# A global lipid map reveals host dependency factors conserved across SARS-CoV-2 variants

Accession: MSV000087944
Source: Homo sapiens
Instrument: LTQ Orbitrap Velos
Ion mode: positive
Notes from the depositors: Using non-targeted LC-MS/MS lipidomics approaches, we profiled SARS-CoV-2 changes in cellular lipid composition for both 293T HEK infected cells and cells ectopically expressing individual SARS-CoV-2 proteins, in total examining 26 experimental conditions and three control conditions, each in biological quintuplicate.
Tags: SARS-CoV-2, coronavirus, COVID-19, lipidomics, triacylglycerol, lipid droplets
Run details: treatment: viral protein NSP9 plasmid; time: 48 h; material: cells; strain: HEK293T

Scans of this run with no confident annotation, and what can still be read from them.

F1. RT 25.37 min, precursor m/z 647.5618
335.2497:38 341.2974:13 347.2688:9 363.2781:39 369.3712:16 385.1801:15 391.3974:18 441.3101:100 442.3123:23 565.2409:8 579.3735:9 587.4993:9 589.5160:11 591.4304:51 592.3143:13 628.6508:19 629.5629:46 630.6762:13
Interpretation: Ion formula probably C39H76NaO5+. This ion alone may not settle the call.

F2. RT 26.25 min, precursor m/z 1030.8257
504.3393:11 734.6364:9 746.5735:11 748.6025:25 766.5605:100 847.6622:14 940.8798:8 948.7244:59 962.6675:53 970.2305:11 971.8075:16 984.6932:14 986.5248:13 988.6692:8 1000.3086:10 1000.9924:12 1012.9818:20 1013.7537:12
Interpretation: Ion formula probably C62H113NO8P+.

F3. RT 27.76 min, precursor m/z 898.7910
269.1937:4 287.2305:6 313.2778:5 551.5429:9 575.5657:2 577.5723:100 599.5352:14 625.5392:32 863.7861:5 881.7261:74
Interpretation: Ion formula probably C57H104NO6+.

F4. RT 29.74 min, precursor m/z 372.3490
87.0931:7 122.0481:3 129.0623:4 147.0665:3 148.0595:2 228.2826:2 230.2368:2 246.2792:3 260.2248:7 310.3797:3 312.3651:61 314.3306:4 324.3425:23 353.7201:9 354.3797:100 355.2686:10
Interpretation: Ion formula probably C22H46NO3+. Much of the strong signal is not assigned to this ion.
